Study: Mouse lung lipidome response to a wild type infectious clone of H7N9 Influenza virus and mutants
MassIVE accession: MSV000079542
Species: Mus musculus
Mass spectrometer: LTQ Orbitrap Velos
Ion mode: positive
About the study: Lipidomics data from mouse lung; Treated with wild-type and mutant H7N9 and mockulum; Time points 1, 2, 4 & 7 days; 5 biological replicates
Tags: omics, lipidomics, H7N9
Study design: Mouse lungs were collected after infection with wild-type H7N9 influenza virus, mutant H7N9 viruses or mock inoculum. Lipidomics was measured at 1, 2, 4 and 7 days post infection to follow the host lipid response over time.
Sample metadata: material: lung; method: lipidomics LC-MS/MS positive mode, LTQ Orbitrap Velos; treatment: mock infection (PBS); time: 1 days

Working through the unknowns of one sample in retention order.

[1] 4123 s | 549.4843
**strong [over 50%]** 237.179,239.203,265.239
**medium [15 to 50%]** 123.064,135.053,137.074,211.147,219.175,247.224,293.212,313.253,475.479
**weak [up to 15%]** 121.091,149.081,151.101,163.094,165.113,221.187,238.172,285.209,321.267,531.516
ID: Composition C35H65O4+; not identified further. A better scan would help confirm this. Some main peaks are unassigned, so the spectrum may be mixed.

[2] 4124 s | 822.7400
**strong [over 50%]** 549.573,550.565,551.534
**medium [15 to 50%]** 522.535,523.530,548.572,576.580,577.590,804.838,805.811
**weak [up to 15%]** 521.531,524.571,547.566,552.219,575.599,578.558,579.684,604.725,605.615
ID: Ion formula probably C51H98NO6+. What was isolated is the M+2 isotope of that ion. (p = 0.75)

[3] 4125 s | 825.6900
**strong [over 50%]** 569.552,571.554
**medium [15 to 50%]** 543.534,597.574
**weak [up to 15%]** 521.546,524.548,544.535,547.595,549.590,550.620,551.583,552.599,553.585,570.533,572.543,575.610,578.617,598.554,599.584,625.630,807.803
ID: Composition C51H94NaO6+; not identified further. A better scan would help confirm this.

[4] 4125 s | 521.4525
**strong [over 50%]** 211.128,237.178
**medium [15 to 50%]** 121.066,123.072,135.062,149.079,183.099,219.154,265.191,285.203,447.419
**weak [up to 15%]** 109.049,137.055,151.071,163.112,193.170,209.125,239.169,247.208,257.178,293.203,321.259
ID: Composition C33H61O4+; not identified further. A better scan would help confirm this. Some main peaks are unassigned, so the spectrum may be mixed.

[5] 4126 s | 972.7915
**strong [over 50%]** 627.605 [C43H79O2+],651.611,955.841
**medium [15 to 50%]** 625.592 [C43H77O2+],673.572 [C43H77O5+]
**weak [up to 15%]** 311.232,313.238,339.259,547.563,623.556 [C39H75O5+],624.764,626.549,628.280,629.633,647.577,649.606,653.626,675.704,699.695 [C48H91O2+],937.945
ID: Ion formula probably C63H106NO6+. (p = 0.79)

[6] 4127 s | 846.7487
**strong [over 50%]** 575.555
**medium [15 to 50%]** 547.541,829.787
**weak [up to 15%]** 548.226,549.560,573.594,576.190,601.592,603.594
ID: Composition C53H100NO6+; not identified further. A better scan would help confirm this. Some main peaks are unassigned, so the spectrum may be mixed.

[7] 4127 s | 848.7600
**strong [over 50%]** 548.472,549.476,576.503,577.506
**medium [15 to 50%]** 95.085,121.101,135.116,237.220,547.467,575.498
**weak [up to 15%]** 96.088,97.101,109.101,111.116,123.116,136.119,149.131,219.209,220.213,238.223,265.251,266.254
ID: Ion formula probably C53H100NO6+. What was isolated is the M+2 isotope of that ion.

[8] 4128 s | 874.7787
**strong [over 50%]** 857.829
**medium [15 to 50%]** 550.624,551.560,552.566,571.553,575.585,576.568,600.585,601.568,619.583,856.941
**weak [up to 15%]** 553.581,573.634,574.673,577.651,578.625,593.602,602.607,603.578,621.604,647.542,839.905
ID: Ion formula probably C55H104NO6+. A better scan would help confirm this.

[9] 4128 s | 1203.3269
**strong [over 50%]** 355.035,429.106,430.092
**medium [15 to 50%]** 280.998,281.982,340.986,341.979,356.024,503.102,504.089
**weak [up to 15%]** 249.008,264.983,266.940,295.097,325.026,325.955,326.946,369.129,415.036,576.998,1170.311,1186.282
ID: Likely siloxane background ion. A better scan would help confirm this. (p = 0.93)

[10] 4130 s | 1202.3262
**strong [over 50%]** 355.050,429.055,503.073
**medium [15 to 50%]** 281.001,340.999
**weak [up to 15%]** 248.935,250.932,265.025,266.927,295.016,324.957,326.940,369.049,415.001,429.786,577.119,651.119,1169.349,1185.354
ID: Likely siloxane background ion. A better scan would help confirm this. (p = 0.93)

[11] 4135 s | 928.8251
**strong [over 50%]** 928.838 [precursor]
**medium [15 to 50%]** 648.653 [C47H84+•]
**weak [up to 15%]** 549.695,575.763,576.564,597.589,598.727,622.580,623.548,624.610,625.636,626.752,645.651 [C44H85O2+],646.564,647.616,650.727,671.702 [C47H91O+],672.591 [C43H78NO4+],674.663,869.971,910.939,911.911
ID: Ion formula probably C59H110NO6+. A better scan would help confirm this. (p = 0.78)

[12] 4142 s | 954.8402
**strong [over 50%]** 623.593 [C40H79O4+],624.601,672.646 [C41H86NO5+],674.629 [C40H84NO6+]
**medium [15 to 50%]** 601.620,671.643,673.655,700.661 [C46H86NO3+],937.048,938.006
**weak [up to 15%]** 573.672,574.820,575.652,576.613,602.612,617.772,621.620,622.642,648.558,670.995,894.924,895.963
ID: Ion formula probably C61H112NO6+. (p = 0.56)

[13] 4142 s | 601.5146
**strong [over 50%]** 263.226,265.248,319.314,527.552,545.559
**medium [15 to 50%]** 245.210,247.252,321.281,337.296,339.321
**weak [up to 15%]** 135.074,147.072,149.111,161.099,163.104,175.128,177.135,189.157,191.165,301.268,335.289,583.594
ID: Ion formula probably C39H69O4+. A better scan would help confirm this. Some main peaks are unassigned, so the spectrum may be mixed.

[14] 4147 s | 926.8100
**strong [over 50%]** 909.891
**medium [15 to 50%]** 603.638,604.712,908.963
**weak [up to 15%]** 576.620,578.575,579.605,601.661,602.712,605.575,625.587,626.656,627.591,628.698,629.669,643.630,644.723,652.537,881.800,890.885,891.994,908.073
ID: Ion formula probably C59H108NO6+. Some main peaks are unassigned, so the spectrum may be mixed.

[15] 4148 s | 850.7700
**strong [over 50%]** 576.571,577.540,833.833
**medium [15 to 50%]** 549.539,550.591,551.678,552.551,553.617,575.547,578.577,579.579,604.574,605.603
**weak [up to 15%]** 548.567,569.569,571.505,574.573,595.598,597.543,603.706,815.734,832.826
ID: Ion formula probably C53H102NO6+. What was isolated is the M+2 isotope of that ion.

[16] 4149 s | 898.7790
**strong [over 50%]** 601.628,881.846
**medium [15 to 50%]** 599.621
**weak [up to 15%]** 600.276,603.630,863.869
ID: Composition C57H104NO6+; not identified further. A better scan would help confirm this.

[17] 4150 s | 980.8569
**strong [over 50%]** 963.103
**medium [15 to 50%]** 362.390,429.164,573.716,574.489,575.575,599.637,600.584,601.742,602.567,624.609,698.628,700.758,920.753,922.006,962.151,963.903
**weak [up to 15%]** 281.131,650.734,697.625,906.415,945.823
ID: Ion formula probably C63H114NO6+.

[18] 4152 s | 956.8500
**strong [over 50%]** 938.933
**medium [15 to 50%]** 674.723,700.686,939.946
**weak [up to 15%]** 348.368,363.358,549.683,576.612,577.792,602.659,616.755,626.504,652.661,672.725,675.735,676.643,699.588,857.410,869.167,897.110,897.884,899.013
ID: Ion formula probably C61H112NO6+. What was isolated is the M+2 isotope of that ion.

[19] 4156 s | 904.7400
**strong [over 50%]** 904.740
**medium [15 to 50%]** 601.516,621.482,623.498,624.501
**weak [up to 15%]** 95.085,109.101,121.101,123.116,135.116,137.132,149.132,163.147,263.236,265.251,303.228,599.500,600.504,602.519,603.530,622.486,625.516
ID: Low-mass fragments fit 135.116 C10H15+, 123.116 C9H15+, 121.101 C9H13+, 109.101 C8H13+, 95.085 C7H11+. No confident formula. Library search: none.

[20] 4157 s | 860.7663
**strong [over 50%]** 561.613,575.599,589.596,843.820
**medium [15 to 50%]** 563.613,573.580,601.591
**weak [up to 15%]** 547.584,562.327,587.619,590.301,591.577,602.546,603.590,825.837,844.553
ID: Ion formula probably C54H102NO6+.

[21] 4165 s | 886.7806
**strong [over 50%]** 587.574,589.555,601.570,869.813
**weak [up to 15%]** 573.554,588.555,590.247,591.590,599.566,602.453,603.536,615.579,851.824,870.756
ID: Composition C56H104NO6+; not identified further. A better scan would help confirm this. Some main peaks are unassigned, so the spectrum may be mixed.

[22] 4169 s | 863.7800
**strong [over 50%]** 525.498 [C32H65N2O3+],564.584,846.844
**medium [15 to 50%]** 507.571,543.484,551.621 [C37H79N2+],562.544,563.575 [C38H75O2+],565.584,566.581,576.616,577.545,578.545,581.546 [C37H73O4+],588.560,589.550 [C34H73N2O5+],590.562,591.565,592.654,603.592,604.575,845.879
ID: Ion formula probably C53H103N2O6+. Another ion of the same compound would help confirm this. (p = 0.56)
